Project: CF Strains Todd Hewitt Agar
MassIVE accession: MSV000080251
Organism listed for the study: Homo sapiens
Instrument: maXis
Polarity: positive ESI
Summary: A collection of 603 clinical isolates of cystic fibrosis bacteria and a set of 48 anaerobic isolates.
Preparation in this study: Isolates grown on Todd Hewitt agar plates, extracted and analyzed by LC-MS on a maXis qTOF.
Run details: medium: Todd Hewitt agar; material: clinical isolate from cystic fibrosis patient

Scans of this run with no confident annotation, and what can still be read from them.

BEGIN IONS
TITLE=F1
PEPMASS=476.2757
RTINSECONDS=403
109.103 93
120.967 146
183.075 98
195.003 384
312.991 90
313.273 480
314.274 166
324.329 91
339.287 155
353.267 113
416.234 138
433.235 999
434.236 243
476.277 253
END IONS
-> Composition C21H44NNaO7P+; not identified further.

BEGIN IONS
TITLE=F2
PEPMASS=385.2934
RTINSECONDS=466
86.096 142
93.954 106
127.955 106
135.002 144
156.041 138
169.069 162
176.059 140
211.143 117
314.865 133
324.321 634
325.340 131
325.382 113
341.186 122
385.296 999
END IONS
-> Small ions: 86.096 C5H12N+.

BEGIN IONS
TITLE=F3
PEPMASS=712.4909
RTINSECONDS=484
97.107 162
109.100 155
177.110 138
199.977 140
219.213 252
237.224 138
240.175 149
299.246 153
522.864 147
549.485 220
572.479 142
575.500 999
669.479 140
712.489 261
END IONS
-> Tentative composition C39H71NO8P+.

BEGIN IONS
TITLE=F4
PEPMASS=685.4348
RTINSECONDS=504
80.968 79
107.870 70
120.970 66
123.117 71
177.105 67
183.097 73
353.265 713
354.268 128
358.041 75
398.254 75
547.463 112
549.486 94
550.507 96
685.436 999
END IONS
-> Tentative composition C42H63NaO4P+. This ion alone may not settle the call.

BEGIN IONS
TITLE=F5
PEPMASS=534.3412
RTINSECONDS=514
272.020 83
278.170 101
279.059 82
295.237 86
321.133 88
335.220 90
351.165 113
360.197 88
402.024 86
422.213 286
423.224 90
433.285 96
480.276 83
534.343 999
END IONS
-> No confident match or formula.

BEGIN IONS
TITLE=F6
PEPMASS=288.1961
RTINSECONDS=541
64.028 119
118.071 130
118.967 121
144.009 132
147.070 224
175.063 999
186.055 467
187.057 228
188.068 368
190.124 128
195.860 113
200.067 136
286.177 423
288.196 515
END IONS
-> Composition C18H26NO2+; not identified further.

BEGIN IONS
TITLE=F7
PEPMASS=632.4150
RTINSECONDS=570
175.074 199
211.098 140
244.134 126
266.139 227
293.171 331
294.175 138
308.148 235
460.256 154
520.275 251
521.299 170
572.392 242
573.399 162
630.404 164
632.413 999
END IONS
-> Losses from the precursor: C2H4O2 to 572.392.

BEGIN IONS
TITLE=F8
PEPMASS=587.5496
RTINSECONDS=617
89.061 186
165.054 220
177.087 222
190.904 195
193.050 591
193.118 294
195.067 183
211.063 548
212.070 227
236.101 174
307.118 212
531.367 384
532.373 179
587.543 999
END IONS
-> Tentative composition C36H72N2NaO2+. This ion alone may not settle the call.

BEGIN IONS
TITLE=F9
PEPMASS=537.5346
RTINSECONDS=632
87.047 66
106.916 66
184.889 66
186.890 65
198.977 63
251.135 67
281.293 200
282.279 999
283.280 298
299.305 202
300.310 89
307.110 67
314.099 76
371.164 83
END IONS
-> Ion C34H69N2O2+, likely [M+H]+ of C34H68N2O2; structure open. Likely class: Fatty Acyls. (p = 0.75).
Chance of each structure for C34H68N2O2 [M+H]+: N-[2-(hexadecanoylamino)ethyl]hexadecanamide, CCCCCCCCCCCCCCCC(=O)NCCNC(=O)CCCCCCCCCCCCCCC: 0.28 | 2-hexyl-N-[2-(2-hexyldecanoylamino)ethyl]decanamide, CCCCCCCCC(CCCCCC)C(=O)NCCNC(=O)C(CCCCCC)CCCCCCCC: 0.04 | other: 0.68
Annotated peaks: 299.305 C18H39N2O+ | 282.279 C18H36NO+ | 281.293 C18H37N2+

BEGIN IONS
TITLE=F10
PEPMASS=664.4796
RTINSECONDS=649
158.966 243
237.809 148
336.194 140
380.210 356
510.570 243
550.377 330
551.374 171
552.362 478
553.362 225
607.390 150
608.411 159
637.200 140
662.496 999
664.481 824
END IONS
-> Not annotated.

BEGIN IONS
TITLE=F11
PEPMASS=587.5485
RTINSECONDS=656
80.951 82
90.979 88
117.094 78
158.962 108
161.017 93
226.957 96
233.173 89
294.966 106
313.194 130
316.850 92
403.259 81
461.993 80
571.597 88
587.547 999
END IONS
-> Tentative composition C36H72N2NaO2+. This ion alone may not settle the call.

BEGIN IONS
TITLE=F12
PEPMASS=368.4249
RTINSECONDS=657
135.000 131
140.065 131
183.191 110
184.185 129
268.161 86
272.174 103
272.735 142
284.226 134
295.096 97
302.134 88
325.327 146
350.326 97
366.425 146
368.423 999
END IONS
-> Tentative composition C25H54N+. This scan alone may not settle the call. Some main peaks are unassigned, so the spectrum may be mixed.

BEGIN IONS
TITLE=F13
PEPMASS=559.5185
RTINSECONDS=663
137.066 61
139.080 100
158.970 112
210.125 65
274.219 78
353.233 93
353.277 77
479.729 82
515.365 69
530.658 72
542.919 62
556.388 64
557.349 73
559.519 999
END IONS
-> Tentative composition C34H68N2NaO2+. This ion alone may not settle the call.

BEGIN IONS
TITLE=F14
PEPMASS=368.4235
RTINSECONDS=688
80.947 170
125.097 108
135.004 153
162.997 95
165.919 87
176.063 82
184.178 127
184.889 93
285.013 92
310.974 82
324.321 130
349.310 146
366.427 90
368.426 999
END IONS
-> Tentative composition C25H54N+. This scan alone may not settle the call.

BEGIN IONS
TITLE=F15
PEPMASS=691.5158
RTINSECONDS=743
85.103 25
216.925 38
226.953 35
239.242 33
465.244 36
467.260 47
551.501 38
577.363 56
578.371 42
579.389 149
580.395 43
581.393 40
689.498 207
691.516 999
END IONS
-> Ranked ion formulas (unconfirmed): C41H71O8+ (52% of fragment height).

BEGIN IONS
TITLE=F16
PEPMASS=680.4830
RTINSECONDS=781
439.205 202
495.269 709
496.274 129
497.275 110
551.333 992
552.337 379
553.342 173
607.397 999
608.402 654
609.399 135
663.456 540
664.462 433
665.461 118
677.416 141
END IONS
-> Tentative composition C42H67NO4P+.

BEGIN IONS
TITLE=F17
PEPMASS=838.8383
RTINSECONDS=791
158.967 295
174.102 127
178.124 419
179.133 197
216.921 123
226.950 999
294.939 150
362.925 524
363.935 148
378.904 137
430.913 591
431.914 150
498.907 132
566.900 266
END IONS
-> Reads as salt cluster ion (C12H12O24Na13+). This scan alone may not settle the call. (p = 0.70)
